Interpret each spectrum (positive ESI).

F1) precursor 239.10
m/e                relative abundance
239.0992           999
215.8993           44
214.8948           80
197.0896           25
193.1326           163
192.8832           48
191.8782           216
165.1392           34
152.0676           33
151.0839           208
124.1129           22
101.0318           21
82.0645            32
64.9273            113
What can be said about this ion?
No confident match or formula. It comes off at 8.3 min.

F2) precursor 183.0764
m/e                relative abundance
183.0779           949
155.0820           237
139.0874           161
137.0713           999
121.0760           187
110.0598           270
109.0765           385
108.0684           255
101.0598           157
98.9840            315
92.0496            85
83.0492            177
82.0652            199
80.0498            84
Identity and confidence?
Small ions: 155.0820 C7H11N2O2+, 137.0713 C7H9N2O+, 121.0760 C7H9N2+, 110.0598 C6H8NO+, 109.0765 C6H9N2+, 101.0598 C5H9O2+, 92.0496 C6H6N+, 83.0492 C5H7O+, 82.0652 C5H8N+, 80.0498 C5H6N+. It comes off at 8.4 min.

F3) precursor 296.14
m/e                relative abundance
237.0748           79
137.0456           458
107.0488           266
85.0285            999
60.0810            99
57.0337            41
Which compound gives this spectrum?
Small ions: 107.0488 C7H7O+, 85.0285 C4H5O2+, 60.0810 C3H10N+. It comes off at 8.2 min.

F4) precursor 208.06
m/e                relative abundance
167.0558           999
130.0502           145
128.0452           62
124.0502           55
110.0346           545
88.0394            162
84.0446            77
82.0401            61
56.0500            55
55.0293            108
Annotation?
Small ions: 130.0502 C5H8NO3+, 88.0394 C3H6NO2+, 84.0446 C4H6NO+, 82.0401 C3H4N3+, 56.0500 C3H6N+, 55.0293 C2H3N2+. It comes off at 8.1 min.

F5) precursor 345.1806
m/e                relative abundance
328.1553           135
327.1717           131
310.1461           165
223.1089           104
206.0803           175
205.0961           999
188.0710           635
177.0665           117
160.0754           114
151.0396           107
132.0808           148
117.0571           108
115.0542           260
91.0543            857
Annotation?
Small ions: 132.0808 C9H10N+, 115.0542 C9H7+, 91.0543 C7H7+. It comes off at 8.3 min.

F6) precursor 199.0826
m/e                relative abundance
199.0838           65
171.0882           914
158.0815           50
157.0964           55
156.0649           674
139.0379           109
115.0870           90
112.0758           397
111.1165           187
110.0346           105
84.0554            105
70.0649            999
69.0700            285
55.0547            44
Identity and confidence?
Small ions: 171.0882 C6H11N4O2+, 158.0815 C7H12NO3+, 115.0870 C5H11N2O+, 110.0346 C4H4N3O+, 84.0554 C3H6N3+, 70.0649 C4H8N+, 69.0700 C5H9+. It comes off at 8.3 min.

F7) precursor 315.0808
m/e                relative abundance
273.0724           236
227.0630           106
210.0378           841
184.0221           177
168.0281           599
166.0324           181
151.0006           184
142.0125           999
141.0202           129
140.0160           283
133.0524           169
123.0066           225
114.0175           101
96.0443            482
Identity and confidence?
Small ions: 96.0443 C5H6NO+. It comes off at 7.9 min.

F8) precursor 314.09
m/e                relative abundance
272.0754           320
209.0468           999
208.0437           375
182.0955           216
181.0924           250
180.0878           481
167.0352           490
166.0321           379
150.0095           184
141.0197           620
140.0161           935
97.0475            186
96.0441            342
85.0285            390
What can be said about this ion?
Small ions: 96.0441 C5H6NO+, 85.0285 C4H5O2+. It comes off at 8.0 min.

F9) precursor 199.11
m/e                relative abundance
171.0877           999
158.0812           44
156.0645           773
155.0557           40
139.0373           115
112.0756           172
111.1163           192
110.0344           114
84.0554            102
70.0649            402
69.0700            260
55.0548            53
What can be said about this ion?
Small ions: 69.0700 C5H9+, 55.0548 C4H7+. It comes off at 8.3 min.

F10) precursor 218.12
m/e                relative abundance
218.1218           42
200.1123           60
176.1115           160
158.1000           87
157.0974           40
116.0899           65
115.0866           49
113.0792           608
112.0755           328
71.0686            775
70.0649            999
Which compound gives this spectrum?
Small ions: 112.0755 C6H10NO+, 70.0649 C4H8N+. It comes off at 8.2 min.

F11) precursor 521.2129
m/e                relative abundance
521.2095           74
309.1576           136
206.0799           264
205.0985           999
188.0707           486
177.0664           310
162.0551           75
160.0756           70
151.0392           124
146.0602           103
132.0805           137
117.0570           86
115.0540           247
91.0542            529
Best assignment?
Small ions: 132.0805 C9H10N+, 115.0540 C9H7+, 91.0542 C7H7+. It comes off at 8.1 min.

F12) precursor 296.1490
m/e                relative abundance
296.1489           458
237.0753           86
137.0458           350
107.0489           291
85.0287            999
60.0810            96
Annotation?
Small ions: 137.0458 C5H5N4O+, 107.0489 C7H7O+, 85.0287 C4H5O2+, 60.0810 C3H10N+. It comes off at 8.1 min.

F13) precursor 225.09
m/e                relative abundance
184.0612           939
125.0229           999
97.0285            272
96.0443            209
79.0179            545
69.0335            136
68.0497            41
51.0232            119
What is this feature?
Small ions: 97.0285 C5H5O2+, 79.0179 C5H3O+, 69.0335 C4H5O+, 51.0232 C4H3+. It comes off at 7.9 min.

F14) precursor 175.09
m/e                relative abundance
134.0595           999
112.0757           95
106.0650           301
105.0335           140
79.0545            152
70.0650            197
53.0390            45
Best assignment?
Small ions: 112.0757 C6H10NO+, 70.0650 C4H8N+. It comes off at 8.0 min.

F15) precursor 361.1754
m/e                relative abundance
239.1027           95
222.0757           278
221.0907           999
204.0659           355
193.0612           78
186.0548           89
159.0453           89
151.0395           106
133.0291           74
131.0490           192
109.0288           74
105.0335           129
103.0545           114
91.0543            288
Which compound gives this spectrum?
Small ions: 109.0288 C6H5O2+, 103.0545 C8H7+, 91.0543 C7H7+. It comes off at 8.3 min.

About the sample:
Source: Homo sapiens
Mass spectrometer: Q Exactive
Sample metadata: material: urine; smoking: NonSmoker; clinical group: resistant hypertension patients; method: pHILIC, Q Exactive, positive mode MS/MS; extract: chloroform/methanol/water (1:3:1)
Project: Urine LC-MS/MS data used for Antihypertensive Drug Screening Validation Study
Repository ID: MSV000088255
